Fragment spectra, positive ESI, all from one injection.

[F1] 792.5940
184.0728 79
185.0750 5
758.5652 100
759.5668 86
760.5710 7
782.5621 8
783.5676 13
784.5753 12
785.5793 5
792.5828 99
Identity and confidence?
Likely the lipid PC O-38:6 (C46H82NO7P, [M+H]+). Estimated probability 0.87. Eluted at 6.5 min.
Peak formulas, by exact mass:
m/z 792.5828 C46H83NO7P+ precursor
m/z 758.5652 C46H79O6P+•
m/z 184.0728 C5H15NO4P+

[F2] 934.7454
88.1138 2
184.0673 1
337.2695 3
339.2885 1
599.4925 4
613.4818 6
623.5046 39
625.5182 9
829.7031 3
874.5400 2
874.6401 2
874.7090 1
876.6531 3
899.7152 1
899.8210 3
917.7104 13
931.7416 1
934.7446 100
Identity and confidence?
C59H100NO7+; most likely C59H96O7 as [M+NH4]+. No structure assigned. Likely class: Glycerolipids. Estimated probability 0.86. Eluted at 9.6 min.
Peak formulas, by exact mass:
m/z 934.7446 C59H100NO7+ precursor
m/z 829.7031 C56H93O4+
m/z 625.5182 C41H69O4+
m/z 623.5046 C41H67O4+
m/z 613.4818 C39H65O5+
m/z 599.4925 C38H65NO4+•

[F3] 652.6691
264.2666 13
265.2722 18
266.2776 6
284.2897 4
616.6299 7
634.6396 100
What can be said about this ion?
Tentative formulas, best first: C46H86N+ (42% of fragment height). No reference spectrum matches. Eluted at 9.0 min.

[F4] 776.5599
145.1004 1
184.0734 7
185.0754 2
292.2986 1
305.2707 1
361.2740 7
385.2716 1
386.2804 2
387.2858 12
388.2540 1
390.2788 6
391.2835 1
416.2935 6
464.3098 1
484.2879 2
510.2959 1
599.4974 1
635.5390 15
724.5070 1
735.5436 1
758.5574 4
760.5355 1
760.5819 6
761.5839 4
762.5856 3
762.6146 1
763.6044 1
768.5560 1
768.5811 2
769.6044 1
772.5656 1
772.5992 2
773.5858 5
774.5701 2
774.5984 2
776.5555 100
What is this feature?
Best ion formula, uncertain: C45H79NO7P+. Eluted at 6.9 min.

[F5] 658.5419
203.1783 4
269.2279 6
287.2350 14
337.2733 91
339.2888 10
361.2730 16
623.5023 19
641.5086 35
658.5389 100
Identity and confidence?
Best ion formula, uncertain: C41H72NO5+. Eluted at 7.2 min.
Peak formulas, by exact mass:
m/z 658.5389 C41H72NO5+ precursor
m/z 641.5086 C41H69O5+ (NH3 lost)
m/z 623.5023 C41H67O4+ (H2O + NH3 lost)
m/z 361.2730 C23H37O3+
m/z 339.2888 C21H39O3+
m/z 337.2733 C21H37O3+
m/z 287.2350 C20H31O+
m/z 269.2279 C20H29+
m/z 203.1783 C15H23+

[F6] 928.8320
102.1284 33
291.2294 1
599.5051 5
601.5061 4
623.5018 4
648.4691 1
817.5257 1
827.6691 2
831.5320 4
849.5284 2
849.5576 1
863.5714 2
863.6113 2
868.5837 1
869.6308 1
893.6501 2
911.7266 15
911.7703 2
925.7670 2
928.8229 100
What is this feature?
Best ion formula, uncertain: C59H110NO6+. Estimated probability 0.75. Eluted at 10.0 min.
Peak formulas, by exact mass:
m/z 928.8229 C59H110NO6+ precursor
m/z 601.5061 C38H67NO4+•
m/z 599.5051 C39H67O4+
m/z 291.2294 C19H31O2+

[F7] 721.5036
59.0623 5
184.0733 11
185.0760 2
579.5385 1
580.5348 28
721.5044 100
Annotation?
Best ion formula, uncertain: C44H70N2O4P+. This ion alone may not settle the call. Eluted at 7.7 min.

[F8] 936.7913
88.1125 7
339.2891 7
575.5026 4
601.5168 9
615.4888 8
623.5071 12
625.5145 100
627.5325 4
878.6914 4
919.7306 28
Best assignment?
C60H106NO6+; most likely C60H102O6 as [M+NH4]+. No structure assigned. Estimated probability 0.81. Eluted at 9.7 min.
Peak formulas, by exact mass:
m/z 627.5325 C41H71O4+
m/z 625.5145 C41H69O4+
m/z 623.5071 C41H67O4+
m/z 601.5168 C39H69O4+
m/z 339.2891 C21H39O3+

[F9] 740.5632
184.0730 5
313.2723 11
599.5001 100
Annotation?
Tentative formulas, best first: C42H78NO9+ (100% of fragment height). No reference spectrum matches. Eluted at 6.4 min.

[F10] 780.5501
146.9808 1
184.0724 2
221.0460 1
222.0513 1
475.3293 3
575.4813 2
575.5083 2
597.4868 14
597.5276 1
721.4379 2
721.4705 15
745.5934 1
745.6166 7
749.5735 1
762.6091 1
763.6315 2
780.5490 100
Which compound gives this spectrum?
Best ion formula, uncertain: C42H80NNaO8P+. This spectrum alone may not be enough to confirm it. Eluted at 8.9 min.

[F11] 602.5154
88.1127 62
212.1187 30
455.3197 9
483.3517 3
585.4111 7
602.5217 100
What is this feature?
Fragments with one fitting formula: 88.1127 C5H14N+. Tentative formulas, best first: C38H68NO4+ (64% of fragment height). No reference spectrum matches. Eluted at 9.1 min.

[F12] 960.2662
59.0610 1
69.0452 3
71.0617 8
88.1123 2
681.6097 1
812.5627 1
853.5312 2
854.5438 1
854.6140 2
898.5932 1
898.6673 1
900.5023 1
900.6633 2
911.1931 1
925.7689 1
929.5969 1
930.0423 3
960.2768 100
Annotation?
Fragments with one fitting formula: 88.1123 C5H14N+, 69.0452 C3H5N2+, 59.0610 C2H7N2+. No formula scored well. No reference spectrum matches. Eluted at 9.4 min.

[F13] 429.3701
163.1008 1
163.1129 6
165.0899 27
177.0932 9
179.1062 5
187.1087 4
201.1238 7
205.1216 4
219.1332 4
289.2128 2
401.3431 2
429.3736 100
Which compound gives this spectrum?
Best ion formula, uncertain: C29H49O2+. A better scan would help confirm this. Estimated probability 0.79. Eluted at 9.8 min.
Peak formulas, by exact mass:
m/z 429.3736 C29H49O2+ precursor
m/z 401.3431 C27H45O2+ (C2H4 lost)
m/z 205.1216 C13H17O2+
m/z 179.1062 C11H15O2+
m/z 165.0899 C10H13O2+

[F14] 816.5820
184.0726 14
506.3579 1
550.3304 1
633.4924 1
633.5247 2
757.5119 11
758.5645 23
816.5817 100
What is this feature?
C46H84NNaO7P+; most likely C46H84NO7P as [M+Na]+. No structure assigned. Estimated probability 0.76. Eluted at 6.9 min.
Peak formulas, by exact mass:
m/z 816.5817 C46H84NNaO7P+ precursor
m/z 758.5645 C46H79O6P+•
m/z 757.5119 C43H75NaO7P+ (C3H9N lost)

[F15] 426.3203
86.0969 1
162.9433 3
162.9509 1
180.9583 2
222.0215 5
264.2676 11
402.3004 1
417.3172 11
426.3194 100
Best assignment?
Neutral losses: C6H10O5 to 264.2676. Fragments with one fitting formula: 86.0969 C5H12N+. No formula scored well. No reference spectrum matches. Eluted at 8.0 min.

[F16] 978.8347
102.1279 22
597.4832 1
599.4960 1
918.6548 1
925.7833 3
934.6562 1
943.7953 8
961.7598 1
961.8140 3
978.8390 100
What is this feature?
Neutral losses: NH3 to 961.8140. Fragments with one fitting formula: 102.1279 C6H16N+. No formula scored well. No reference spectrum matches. Eluted at 9.9 min.

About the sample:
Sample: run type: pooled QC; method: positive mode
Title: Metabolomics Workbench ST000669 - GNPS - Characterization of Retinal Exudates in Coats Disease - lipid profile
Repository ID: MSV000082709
